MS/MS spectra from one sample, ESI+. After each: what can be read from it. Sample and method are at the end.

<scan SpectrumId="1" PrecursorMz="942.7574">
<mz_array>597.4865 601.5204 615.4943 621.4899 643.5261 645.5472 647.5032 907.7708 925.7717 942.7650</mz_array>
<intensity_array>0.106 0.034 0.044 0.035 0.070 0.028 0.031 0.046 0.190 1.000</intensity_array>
<ion>"C39H65O4+" "C39H69O4+" "C39H67O5+" "C41H65O4+" "C41H71O5+" "C41H73O5+" "C43H67O4+" "" "" "C61H100NO6+ (precursor)"</ion>
</scan>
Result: Composition C61H100NO6+; not identified further. Observed at 582 s.

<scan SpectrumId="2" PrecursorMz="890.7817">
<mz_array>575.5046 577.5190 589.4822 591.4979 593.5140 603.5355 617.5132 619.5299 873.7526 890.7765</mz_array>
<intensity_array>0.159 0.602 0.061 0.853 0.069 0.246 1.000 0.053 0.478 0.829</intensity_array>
<ion>"C37H67O4+" "C37H69O4+" "C37H65O5+" "C37H67O5+" "C37H69O5+" "C39H71O4+" "C39H69O5+" "C39H71O5+" "C55H101O7+ loss of NH3" "C55H104NO7+ (precursor)"</ion>
</scan>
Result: Ion formula probably C55H104NO7+. Observed at 572 s.

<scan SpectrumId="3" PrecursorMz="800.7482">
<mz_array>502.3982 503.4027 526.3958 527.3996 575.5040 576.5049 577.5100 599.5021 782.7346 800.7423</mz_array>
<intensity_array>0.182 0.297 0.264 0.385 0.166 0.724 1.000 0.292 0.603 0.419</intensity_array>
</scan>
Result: Ion formula probably C52H98NO4+. This scan alone may not settle the call. Observed at 558 s.

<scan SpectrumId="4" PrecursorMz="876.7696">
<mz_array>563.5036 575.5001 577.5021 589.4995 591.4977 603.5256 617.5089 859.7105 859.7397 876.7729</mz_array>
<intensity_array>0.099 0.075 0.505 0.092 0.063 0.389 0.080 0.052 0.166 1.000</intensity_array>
<ion>"C36H67O4+" "C37H67O4+" "C33H69O7+" "" "C37H67O5+" "" "" "" "C54H99O7+ loss of NH3" "C54H102NO7+ (precursor)"</ion>
</scan>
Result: Ion formula probably C54H102NO7+. This scan alone may not settle the call. Observed at 564 s.

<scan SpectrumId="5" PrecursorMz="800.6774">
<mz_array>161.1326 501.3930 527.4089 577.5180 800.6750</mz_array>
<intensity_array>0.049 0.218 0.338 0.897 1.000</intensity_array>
<ion>"C12H17+" "C32H53O4+" "C34H55O4+" "C37H69O4+" "C50H90NO6+ (precursor)"</ion>
</scan>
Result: Ion formula probably C50H90NO6+. Observed at 573 s.

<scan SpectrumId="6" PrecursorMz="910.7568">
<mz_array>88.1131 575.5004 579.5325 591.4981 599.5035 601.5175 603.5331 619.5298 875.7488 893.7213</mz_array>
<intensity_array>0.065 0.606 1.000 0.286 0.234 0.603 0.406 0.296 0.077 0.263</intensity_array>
<ion>"" "C37H67O4+" "C37H71O4+" "C37H67O5+" "C39H67O4+" "C39H69O4+" "C39H71O4+" "C39H71O5+" "" "C57H97O7+ loss of NH3"</ion>
</scan>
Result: Ion formula probably C57H100NO7+. Observed at 574 s.

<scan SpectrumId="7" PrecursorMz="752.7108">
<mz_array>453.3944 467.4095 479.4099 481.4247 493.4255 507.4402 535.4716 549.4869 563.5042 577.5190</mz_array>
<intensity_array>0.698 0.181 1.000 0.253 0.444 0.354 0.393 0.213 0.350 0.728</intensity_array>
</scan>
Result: Ion formula probably C47H94NO5+. This scan alone may not settle the call. Much of the strong signal is not assigned to this ion. Observed at 575 s.

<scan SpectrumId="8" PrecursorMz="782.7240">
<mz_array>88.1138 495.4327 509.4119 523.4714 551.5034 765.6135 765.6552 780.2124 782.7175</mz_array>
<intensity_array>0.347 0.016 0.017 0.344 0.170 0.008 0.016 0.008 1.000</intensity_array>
<ion>"" "" "" "C33H63O4+" "C35H67O4+" "" "" "" "C48H96NO6+ (precursor)"</ion>
</scan>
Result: Composition C48H96NO6+; not identified further. Class: Glycerolipids. This scan alone may not settle the call. Observed at 563 s.

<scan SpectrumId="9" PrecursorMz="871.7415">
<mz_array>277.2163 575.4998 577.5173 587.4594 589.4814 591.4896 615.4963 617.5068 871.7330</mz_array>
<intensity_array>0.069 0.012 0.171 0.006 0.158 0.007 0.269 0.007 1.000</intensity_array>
<ion>"C18H29O2+" "C37H67O4+" "C37H69O4+" "" "C37H65O5+" "" "C39H67O5+" "" "C55H99O7+ (precursor)"</ion>
</scan>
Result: Ion formula probably C55H99O7+. Observed at 564 s.

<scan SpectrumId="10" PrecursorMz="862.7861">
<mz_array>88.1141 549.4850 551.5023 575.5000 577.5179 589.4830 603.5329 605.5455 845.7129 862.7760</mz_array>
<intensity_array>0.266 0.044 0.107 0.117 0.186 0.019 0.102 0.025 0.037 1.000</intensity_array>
<ion>"" "C35H65O4+" "C35H67O4+" "C37H67O4+" "C37H69O4+" "" "C39H71O4+" "" "" ""</ion>
</scan>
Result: Composition C54H104NO6+; not identified further. Class: Glycerolipids. Observed at 589 s.

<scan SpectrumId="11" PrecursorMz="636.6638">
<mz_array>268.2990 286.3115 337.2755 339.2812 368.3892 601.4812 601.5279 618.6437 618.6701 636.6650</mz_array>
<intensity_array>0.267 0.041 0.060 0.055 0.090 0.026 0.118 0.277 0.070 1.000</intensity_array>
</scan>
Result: Composition C42H86NO2+; not identified further. This scan alone may not settle the call. Observed at 557 s.

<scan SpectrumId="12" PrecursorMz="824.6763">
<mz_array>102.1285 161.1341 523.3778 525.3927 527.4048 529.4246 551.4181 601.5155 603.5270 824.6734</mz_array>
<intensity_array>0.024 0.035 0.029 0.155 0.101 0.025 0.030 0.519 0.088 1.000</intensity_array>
<ion>"" "" "C34H51O4+" "C34H53O4+" "" "C34H57O4+" "" "C39H69O4+" "" "C52H90NO6+ (precursor)"</ion>
</scan>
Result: Ion formula probably C52H90NO6+. Observed at 564 s.

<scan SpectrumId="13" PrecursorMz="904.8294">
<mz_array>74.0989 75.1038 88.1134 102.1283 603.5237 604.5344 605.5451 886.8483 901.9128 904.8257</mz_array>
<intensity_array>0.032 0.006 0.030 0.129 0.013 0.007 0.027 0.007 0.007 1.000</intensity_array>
<ion>"" "" "" "" "" "C38H70NO4+" "" "" "" "C57H110NO6+ (precursor)"</ion>
</scan>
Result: Ion formula probably C57H110NO6+. Class: Glycerolipids. Observed at 605 s.

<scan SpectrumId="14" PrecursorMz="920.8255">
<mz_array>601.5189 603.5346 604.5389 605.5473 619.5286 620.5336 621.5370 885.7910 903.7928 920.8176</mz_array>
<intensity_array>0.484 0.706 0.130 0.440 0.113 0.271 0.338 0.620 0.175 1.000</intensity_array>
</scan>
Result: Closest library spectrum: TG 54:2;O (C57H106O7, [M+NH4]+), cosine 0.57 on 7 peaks; too weak to name it. No formula scored well. Mass differences fit H2O + NH3 to 885.7910. Observed at 580 s.

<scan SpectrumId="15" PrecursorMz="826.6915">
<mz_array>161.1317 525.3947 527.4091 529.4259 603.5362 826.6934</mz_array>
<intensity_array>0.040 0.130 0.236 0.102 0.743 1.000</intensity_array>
<ion>"C12H17+" "C34H53O4+" "C34H55O4+" "C34H57O4+" "C39H71O4+" "C52H92NO6+ (precursor)"</ion>
</scan>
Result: Ion formula probably C52H92NO6+. Observed at 576 s.

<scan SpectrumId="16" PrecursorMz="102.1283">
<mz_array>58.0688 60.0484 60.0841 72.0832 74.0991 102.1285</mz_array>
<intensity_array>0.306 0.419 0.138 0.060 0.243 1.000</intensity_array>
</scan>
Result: Ion formula probably C6H16N+. May be an in-source fragment. Much of the strong signal is not assigned to this ion. Observed at 654 s.

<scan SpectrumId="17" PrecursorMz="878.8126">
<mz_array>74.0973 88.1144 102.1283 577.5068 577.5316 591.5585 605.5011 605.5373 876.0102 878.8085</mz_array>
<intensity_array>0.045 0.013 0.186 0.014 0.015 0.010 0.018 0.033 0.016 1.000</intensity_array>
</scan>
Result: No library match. No formula scored well. Fragments with one fitting formula: 102.1283 C6H16N+, 74.0973 C4H12N+. Observed at 602 s.

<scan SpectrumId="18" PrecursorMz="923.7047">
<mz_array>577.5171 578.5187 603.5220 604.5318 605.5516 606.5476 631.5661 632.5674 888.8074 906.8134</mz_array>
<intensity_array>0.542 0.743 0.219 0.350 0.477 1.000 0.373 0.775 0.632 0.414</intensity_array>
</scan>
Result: Ion formula probably C59H96NaO6+. This ion alone may not settle the call. Observed at 585 s.

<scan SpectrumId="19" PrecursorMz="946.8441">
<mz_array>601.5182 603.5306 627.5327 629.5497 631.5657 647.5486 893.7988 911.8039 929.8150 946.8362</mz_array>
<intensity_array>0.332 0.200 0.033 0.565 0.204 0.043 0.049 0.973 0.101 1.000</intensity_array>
<ion>"C39H69O4+" "C39H71O4+" "" "C41H73O4+" "C41H75O4+" "" "C59H105O5+ loss of 2 H2O + NH3" "C59H107O6+ loss of H2O + NH3" "C59H109O7+ loss of NH3" "C59H112NO7+ (precursor)"</ion>
</scan>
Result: Ion formula probably C59H112NO7+. Observed at 577 s.

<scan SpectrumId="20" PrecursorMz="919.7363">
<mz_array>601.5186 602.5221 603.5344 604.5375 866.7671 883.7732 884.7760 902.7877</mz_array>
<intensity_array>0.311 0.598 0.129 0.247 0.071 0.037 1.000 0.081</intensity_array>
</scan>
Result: Composition C57H100NaO7+; not identified further. Class: Glycerolipids. This ion alone may not settle the call. Observed at 562 s.

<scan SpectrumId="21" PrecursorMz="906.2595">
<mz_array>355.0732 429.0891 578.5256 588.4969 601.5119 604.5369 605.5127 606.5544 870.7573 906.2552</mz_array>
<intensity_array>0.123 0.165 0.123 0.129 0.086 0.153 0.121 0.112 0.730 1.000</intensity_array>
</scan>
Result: Reads as siloxane background ion. This scan alone may not settle the call. Observed at 559 s.

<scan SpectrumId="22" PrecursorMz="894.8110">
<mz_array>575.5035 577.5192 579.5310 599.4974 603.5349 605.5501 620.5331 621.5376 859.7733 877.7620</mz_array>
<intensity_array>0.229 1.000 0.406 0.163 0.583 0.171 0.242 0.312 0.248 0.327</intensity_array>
<ion>"" "C37H69O4+" "C37H71O4+" "" "" "C39H73O4+" "" "" "C55H103O6+ loss of H2O + NH3" ""</ion>
</scan>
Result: Ion formula probably C55H108NO7+. Observed at 577 s.

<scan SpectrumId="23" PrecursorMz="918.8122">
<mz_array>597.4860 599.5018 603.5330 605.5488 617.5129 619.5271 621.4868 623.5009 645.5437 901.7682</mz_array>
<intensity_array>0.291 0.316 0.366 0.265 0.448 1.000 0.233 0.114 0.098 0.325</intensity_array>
<ion>"" "" "C39H71O4+" "C39H73O4+" "C39H69O5+" "C39H71O5+" "" "" "C41H73O5+" ""</ion>
</scan>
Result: Ion formula probably C57H108NO7+. Observed at 584 s.

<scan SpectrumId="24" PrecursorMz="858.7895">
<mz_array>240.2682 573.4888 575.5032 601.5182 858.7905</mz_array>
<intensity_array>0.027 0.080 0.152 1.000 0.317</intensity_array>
<ion>"" "C37H65O4+" "C37H67O4+" "C39H69O4+" "C55H104NO5+ (precursor)"</ion>
</scan>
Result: Ion formula probably C55H104NO5+. Observed at 639 s.

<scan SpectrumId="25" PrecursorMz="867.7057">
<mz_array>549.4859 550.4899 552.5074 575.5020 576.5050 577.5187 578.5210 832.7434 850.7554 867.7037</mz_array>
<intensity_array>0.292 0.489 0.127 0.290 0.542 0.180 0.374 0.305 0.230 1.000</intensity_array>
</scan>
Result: Ion formula probably C53H96NaO7+. Observed at 553 s.

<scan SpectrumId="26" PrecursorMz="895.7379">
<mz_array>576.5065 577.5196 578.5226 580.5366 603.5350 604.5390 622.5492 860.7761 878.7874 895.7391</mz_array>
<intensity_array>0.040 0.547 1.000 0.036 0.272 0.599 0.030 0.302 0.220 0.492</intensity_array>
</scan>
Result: Ion formula probably C55H100NaO7+. Observed at 572 s.

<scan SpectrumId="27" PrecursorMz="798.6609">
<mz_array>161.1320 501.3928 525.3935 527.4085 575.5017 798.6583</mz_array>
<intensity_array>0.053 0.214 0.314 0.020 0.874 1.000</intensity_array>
<ion>"C12H17+" "C32H53O4+" "C34H53O4+" "" "C37H67O4+" "C50H88NO6+ (precursor)"</ion>
</scan>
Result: Ion formula probably C50H88NO6+. Observed at 558 s.

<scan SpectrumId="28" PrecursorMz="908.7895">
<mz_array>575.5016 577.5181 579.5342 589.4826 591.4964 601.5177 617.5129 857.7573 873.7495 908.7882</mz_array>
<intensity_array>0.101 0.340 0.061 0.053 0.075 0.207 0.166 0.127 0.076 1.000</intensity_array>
<ion>"C37H67O4+" "C37H69O4+" "C37H71O4+" "" "C37H67O5+" "" "" "" "C55H101O7+ loss of H2O + NH3" "C55H106NO8+ (precursor)"</ion>
</scan>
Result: C55H106NO8+; most likely C55H102O8 as [M+NH4]+. No structure assigned. Observed at 561 s.

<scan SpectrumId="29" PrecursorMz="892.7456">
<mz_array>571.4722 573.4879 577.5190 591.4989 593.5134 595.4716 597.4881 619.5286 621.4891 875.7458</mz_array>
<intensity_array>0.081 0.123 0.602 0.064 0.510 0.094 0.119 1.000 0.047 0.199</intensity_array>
<ion>"C37H63O4+" "C37H65O4+" "C37H69O4+" "C37H67O5+" "C37H69O5+" "C39H63O4+" "C39H65O4+" "C39H71O5+" "C41H65O4+" ""</ion>
</scan>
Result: Ion formula probably C57H98NO6+. Observed at 579 s.

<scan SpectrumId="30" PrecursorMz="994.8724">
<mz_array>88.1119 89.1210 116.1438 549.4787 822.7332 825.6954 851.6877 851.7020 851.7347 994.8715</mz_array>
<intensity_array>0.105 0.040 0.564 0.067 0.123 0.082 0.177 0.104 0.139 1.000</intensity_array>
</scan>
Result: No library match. No formula scored well. Fragments with one fitting formula: 116.1438 C7H18N+, 88.1119 C5H14N+. Observed at 603 s.

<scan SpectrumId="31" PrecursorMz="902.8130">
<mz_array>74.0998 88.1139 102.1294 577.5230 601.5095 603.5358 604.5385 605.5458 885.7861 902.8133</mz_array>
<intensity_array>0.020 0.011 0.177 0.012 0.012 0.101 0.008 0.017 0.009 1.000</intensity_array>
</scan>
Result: Composition C57H108NO6+; not identified further. Observed at 593 s.

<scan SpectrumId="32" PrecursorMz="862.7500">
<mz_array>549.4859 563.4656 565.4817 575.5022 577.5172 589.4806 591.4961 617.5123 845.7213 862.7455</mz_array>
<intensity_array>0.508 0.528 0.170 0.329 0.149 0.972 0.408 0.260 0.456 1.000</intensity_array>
<ion>"C35H65O4+" "C35H63O5+" "C35H65O5+" "C37H67O4+" "C37H69O4+" "C37H65O5+" "C37H67O5+" "C39H69O5+" "C53H97O7+ loss of NH3" "C53H100NO7+ (precursor)"</ion>
</scan>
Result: C53H100NO7+; most likely C53H96O7 as [M+NH4]+. No structure assigned. Observed at 553 s.

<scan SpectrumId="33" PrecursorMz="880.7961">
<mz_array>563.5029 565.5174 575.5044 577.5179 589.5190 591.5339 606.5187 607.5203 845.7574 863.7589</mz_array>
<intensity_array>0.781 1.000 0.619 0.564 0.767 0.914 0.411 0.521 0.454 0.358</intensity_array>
<ion>"C36H67O4+" "C36H69O4+" "" "C37H69O4+" "" "C38H71O4+" "" "" "C54H101O6+ loss of H2O + NH3" ""</ion>
</scan>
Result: Ion formula probably C54H106NO7+. Observed at 570 s.

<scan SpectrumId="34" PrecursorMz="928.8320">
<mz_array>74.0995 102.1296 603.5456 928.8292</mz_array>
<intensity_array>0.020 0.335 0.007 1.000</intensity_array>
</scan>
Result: Ion formula probably C59H110NO6+. This scan alone may not settle the call. Observed at 595 s.

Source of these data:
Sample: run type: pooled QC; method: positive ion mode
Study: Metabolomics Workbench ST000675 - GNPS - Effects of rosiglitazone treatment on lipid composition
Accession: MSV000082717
